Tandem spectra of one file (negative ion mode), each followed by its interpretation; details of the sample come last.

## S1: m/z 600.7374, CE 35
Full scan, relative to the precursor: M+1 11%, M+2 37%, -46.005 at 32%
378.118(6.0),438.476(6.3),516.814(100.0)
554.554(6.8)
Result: Reads as inorganic or metal-containing ion. (p = 0.65). Observed at 11.5 min.

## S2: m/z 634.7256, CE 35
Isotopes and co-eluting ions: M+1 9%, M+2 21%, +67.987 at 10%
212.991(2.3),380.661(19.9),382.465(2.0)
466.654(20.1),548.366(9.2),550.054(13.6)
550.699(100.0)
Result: Reads as inorganic or metal-containing ion. (p = 0.65). Observed at 11.4 min.

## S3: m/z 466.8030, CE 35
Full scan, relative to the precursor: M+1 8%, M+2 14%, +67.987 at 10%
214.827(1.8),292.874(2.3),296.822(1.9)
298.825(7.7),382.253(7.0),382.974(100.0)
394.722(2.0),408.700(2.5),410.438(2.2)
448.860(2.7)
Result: Reads as inorganic or metal-containing ion. (p = 0.65). Observed at 11.3 min.

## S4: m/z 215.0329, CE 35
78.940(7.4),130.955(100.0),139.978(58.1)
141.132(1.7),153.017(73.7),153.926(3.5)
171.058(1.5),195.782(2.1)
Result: Reads as inorganic or metal-containing ion. (p = 0.65). Observed at 11.7 min.

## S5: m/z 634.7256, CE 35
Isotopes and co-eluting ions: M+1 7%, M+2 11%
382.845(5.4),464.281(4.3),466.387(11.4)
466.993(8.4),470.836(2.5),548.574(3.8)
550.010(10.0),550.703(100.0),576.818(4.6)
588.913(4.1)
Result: Reads as inorganic or metal-containing ion. (p = 0.65). Observed at 11.4 min.

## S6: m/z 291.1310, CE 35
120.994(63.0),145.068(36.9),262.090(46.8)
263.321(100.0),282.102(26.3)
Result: The ion is C10H19N4O6-. A better scan would help confirm this. Much of the strong signal is not assigned to this ion. Observed at 11.8 min.

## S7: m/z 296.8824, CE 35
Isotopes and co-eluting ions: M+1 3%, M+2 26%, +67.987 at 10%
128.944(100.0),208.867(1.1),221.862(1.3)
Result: Reads as inorganic or metal-containing ion. A better scan would help confirm this. (p = 0.78). Observed at 11.2 min.

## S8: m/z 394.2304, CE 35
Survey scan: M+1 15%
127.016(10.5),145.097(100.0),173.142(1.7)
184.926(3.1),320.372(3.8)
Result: No confident match or formula. Observed at 11.9 min.

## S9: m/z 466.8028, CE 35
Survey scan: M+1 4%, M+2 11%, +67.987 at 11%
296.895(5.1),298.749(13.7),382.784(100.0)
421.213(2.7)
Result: Reads as inorganic or metal-containing ion. (p = 0.65). Observed at 11.5 min.

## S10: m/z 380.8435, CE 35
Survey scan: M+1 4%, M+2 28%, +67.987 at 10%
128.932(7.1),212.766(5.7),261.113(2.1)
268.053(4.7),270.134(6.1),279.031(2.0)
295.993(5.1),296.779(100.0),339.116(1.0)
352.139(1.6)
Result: Reads as inorganic or metal-containing ion. A better scan would help confirm this. (p = 0.78). Observed at 11.3 min.

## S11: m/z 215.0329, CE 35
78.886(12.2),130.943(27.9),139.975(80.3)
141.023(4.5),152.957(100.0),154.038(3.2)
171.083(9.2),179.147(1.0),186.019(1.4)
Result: Ion formula probably C5H12O7P-. A better scan would help confirm this. Much of the strong signal is not assigned to this ion. Observed at 11.8 min.

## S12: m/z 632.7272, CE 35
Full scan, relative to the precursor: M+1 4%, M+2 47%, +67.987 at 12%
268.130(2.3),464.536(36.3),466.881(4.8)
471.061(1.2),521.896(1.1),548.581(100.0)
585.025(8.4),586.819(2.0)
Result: Reads as inorganic or metal-containing ion. (p = 0.65). Observed at 11.3 min.

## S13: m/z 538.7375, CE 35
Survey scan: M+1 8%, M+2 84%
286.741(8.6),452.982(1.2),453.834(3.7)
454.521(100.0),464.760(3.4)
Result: Reads as inorganic or metal-containing ion. (p = 0.65). Observed at 11.6 min.

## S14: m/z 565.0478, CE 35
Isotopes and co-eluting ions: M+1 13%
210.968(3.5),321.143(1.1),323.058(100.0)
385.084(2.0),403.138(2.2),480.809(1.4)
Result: [M-H]- of C15H24N2O17P2; a weak lead is Uridine diphosphate glucose, O=c1nc(O)ccn1C1OC(COP(=O)(O)OP(=O)(O)OC2OC(CO)C(O)C(O)C2O)C(O)C1O or something close to it. (p = 0.56). Observed at 11.3 min.
Peak formulas, by exact mass: 323.058: C6H15N2O13-
Chance of each structure for C15H24N2O17P2 [M-H]-: Uridine diphosphate glucose, O=c1nc(O)ccn1C1OC(COP(=O)(O)OP(=O)(O)OC2OC(CO)C(O)C(O)C2O)C(O)C1O, p=56%; O=c1ccn(C2OC(COP(=O)(O)OP(=O)(O)OC3OC(C(O)CO)C(O)C3O)C(O)C2O)c(=O)[nH]1, p=3%; other, p=41%

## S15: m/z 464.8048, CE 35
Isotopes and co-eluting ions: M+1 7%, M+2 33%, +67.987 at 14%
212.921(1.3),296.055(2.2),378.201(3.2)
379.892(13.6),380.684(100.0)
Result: Reads as inorganic or metal-containing ion. (p = 0.65). Observed at 11.2 min.

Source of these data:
Listed for the study as a whole: Petroselinum crispum, blank sample
MS platform: LTQ-FT (Thermo Fisher Scientific)
Run details: treatment: greenhouse grown, 34S labeled; tissue: shoot; cultivar: Paramount
Data set: LC-MS analysis of parsley
